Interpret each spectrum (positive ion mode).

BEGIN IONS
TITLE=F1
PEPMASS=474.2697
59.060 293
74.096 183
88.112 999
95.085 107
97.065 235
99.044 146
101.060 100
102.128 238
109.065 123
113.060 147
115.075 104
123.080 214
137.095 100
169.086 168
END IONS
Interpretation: Best ion formula, uncertain: C23H40NO9+. This spectrum alone may not be enough to confirm it. Confidence 0.74. The spectrum may be mixed. It comes off at 0.1 min. CE 30.
Peak formulas, by exact mass: 169.086: C9H13O3+ | 137.095: C9H13O+ | 123.080: C8H11O+ | 115.075: C6H11O2+ | 113.060: C6H9O2+ | 109.065: C7H9O+ | 101.060: C5H9O2+ | 99.044: C5H7O2+ | 97.065: C6H9O+ | 95.085: C7H11+

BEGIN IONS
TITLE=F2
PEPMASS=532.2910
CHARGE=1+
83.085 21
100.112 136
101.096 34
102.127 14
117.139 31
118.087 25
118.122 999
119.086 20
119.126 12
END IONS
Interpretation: Small ions: 118.122 C6H16NO+, 100.112 C6H14N+. Tentative formulas, best first: C29H42NO8+ (81% of fragment height). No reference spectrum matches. The spectrum may be mixed. It comes off at 0.7 min. CE 30.

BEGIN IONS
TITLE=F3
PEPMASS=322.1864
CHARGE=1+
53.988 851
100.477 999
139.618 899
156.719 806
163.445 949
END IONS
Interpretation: Best ion formula, uncertain: C14H28NO7+. A better scan would help confirm this. Some main peaks are unassigned, so the spectrum may be mixed. It comes off at 0.7 min. CE 30.

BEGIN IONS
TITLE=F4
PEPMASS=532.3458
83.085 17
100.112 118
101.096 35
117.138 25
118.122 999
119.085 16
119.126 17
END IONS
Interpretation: Small ions: 118.122 C6H16NO+, 100.112 C6H14N+. Formula: undetermined. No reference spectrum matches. The spectrum may be mixed. It comes off at 0.7 min. CE 30.

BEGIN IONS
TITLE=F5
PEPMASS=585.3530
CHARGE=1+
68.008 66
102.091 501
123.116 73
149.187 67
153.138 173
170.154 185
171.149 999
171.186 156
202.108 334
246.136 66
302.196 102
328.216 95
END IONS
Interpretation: Small ions: 171.149 C9H19N2O+, 170.154 C10H20NO+, 153.138 C9H17N2+, 102.091 C5H12NO+. Formula: undetermined. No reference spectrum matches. It comes off at 0.7 min. CE 30.

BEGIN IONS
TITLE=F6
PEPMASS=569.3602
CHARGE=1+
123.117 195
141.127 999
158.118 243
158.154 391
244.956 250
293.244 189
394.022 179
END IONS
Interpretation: Small ions: 158.154 C9H20NO+, 141.127 C9H17O+, 123.117 C9H15+. Formula: undetermined. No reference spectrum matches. It comes off at 0.7 min. CE 30.

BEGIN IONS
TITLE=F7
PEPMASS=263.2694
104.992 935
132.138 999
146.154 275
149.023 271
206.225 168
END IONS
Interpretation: The ion at 132.138 would be the monomer if this is a proton-bound dimer. Small ions: 146.154 C8H20NO+, 132.138 C7H18NO+. Formula: undetermined. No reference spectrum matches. The spectrum may be mixed. It comes off at 0.8 min. CE 30.

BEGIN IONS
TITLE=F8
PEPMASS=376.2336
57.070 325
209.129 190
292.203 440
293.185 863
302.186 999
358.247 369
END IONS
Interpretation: Best ion formula, uncertain: C18H34NO7+. A better scan would help confirm this. The spectrum may be mixed. It comes off at 1.1 min. CE 30.

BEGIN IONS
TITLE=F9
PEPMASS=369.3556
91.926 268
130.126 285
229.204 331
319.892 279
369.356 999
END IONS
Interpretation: Best ion formula, uncertain: C23H46NO2+. The selected precursor is its M+1 isotope peak. It comes off at 1.2 min. CE 30.

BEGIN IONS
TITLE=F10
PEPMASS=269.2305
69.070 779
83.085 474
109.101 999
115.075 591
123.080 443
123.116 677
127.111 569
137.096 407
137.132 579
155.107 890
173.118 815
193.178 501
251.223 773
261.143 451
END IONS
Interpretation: Best ion formula, uncertain: C16H30NO2+. The selected precursor is its M+1 isotope peak. Confidence 0.80. It comes off at 1.2 min. CE 30.

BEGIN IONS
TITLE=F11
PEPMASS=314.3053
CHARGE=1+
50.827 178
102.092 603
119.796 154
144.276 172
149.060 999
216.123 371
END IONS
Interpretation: The ion is C19H40NO2+. A better scan would help confirm this. It comes off at 1.3 min. CE 30.

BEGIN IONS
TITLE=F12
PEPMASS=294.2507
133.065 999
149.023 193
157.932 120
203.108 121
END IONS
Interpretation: Best ion formula, uncertain: C19H33O2+. The selected precursor is its M+1 isotope peak. Confidence 0.82. It comes off at 1.3 min. CE 30.

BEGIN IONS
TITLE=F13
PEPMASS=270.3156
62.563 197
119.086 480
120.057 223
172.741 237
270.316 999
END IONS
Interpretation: Best ion formula, uncertain: C18H40N+. A better scan would help confirm this. The spectrum may be mixed. It comes off at 1.4 min. CE 30.

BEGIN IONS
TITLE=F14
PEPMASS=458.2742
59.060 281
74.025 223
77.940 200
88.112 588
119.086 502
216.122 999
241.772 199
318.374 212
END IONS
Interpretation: Small ions: 119.086 C9H11+, 88.112 C5H14N+, 59.060 C2H7N2+. Tentative formulas, best first: C22H37N5NaO4+ (62% of fragment height). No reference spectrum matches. The spectrum may be mixed. It comes off at 1.6 min. CE 30.

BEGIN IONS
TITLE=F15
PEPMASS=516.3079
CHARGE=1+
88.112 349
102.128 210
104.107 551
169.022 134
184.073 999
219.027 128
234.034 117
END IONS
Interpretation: Tentatively the lipid LPC 18:4 (C26H46NO7P, [M+H]+). Confidence 0.60. The spectrum may be mixed. It comes off at 1.6 min. CE 30.
Peak formulas, by exact mass: 184.073: C5H15NO4P+ | 104.107: C5H14NO+ | 102.128: C6H16N+ | 88.112: C5H14N+

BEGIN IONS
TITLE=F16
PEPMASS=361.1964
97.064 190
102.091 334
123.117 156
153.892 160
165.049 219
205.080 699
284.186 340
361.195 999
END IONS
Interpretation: Small ions: 102.091 C5H12NO+, 97.064 C6H9O+. Formula: undetermined. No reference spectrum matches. The spectrum may be mixed. It comes off at 1.7 min. CE 30.

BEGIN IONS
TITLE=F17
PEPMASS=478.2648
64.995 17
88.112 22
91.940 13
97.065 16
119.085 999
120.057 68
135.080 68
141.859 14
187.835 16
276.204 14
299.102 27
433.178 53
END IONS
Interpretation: Tentative formulas, best first: C22H40NO10+ (64% of fragment height). Top candidate: [M+NH4]+ of C22H36O10. Assuming C22H40NO10+: peaks explained: 135.080 C9H11O+, 119.085 C9H11+. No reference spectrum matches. The spectrum may be mixed. It comes off at 1.8 min. CE 30.

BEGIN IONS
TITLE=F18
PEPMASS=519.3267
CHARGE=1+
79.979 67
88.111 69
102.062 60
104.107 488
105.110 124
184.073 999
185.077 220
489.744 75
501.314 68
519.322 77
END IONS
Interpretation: Tentatively the lipid LPC 18:3 (C26H48NO7P, [M+H]+). The selected precursor is its M+1 isotope peak. Confidence 0.67. It comes off at 1.9 min. CE 30.

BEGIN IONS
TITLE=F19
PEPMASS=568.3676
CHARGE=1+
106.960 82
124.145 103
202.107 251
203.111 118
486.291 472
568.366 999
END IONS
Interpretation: Best ion formula, uncertain: C30H51N2O8+. The selected precursor is its M+1 isotope peak. It comes off at 1.9 min. CE 30.

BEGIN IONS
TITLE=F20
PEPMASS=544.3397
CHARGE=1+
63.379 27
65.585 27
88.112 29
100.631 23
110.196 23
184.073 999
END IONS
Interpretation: Likely the lipid LPC 20:4 (C28H50NO7P, [M+H]+). A better scan would help confirm this. Confidence 0.74. It comes off at 2.0 min. CE 30.
Peak formulas, by exact mass: 184.073: C5H15NO4P+

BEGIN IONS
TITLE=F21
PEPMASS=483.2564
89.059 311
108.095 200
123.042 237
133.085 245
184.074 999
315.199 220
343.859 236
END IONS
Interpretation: Small ions: 133.085 C6H13O3+, 89.059 C4H9O2+. Formula: undetermined. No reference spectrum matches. The spectrum may be mixed. It comes off at 2.2 min. CE 30.

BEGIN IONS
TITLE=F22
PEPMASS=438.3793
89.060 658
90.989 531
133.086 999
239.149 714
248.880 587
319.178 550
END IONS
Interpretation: Best ion formula, uncertain: C23H52NO6+. This spectrum alone may not be enough to confirm it. Confidence 0.61. The spectrum may be mixed. It comes off at 2.2 min. CE 30.
Structure candidates for C23H48O6 [M+NH4]+, most likely first: 2-[2-[2-[2-(2-tridecoxyethoxy)ethoxy]ethoxy]ethoxy]ethanol, CCCCCCCCCCCCCOCCOCCOCCOCCOCCO, p=10% | CCCCCCCCCCCC(C)OCCOCCOCCOCCOCCO (in silico), p=6% | not listed, p=84%
Peak formulas, by exact mass: 239.149: C10H23O6+

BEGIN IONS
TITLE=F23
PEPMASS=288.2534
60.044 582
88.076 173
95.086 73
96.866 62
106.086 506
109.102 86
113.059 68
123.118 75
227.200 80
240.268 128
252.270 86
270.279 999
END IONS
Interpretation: The ion is C16H34NO3+. Likely class: Fatty Acyls. Confidence 0.99. The spectrum may be mixed. It comes off at 2.3 min. CE 30.
Peak formulas, by exact mass: 227.200: C14H27O2+ (C2H7NO lost) | 113.059: C6H9O2+ | 109.102: C8H13+ | 106.086: C4H12NO2+ | 95.086: C7H11+ | 88.076: C4H10NO+ | 60.044: C2H6NO+

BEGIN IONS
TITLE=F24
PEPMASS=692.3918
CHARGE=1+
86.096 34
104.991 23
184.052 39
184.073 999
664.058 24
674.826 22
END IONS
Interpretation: Tentative formulas, best first: C37H59NO9P+ (75% of fragment height). Top candidate: [M+H]+ of C37H58NO9P. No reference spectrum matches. It comes off at 2.3 min. CE 30.

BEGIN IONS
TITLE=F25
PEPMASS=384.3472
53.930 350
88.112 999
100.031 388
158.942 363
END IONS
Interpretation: Best ion formula, uncertain: C23H46NO3+. The spectrum may be mixed. It comes off at 3.0 min. CE 30.

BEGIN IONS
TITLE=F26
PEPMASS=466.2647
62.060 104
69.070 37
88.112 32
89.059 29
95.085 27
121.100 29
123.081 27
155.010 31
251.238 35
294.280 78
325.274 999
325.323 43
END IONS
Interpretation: Small ions: 62.060 C2H8NO+. Tentative formulas, best first: C21H40NO10+ (63% of fragment height). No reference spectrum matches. The spectrum may be mixed. It comes off at 3.0 min. CE 30.

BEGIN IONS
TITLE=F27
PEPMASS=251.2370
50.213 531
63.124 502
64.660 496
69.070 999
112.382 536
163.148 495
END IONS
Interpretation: The ion is C17H31O+. A better scan would help confirm this. Some main peaks are unassigned, so the spectrum may be mixed. The spectrum may be mixed. It comes off at 3.6 min. CE 30.

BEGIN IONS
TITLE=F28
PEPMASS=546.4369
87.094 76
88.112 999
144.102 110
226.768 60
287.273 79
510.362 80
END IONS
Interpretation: Tentative formulas, best first: C30H60NO7+ (67% of fragment height). Assuming C30H60NO7+: main product ions: 287.273 C21H35+, 144.102 C7H14NO2+, 88.112 C5H14N+. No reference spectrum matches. It comes off at 3.7 min. CE 30.

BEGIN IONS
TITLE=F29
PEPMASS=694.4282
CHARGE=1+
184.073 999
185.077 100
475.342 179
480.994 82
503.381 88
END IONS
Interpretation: Best ion formula, uncertain: C34H65NO11P+. Another ion of the same compound would help confirm this. Confidence 0.51. It comes off at 3.9 min. CE 30.
Peak formulas, by exact mass: 184.073: C5H15NO4P+

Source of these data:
Source: Caenorhabditis elegans
Mass spectrometer: Thermo Orbitrap ID-X Tribrid
Time: day 1 adult
Method: positive mode lipidomics, C18
Genotype: osm-8(dr170) mutant
Material: whole worms (day 1 adults)
Medium: NGM plates with OP50, 51 mM NaCl
This injection: sample source: C.Elegans tissue
Dataset: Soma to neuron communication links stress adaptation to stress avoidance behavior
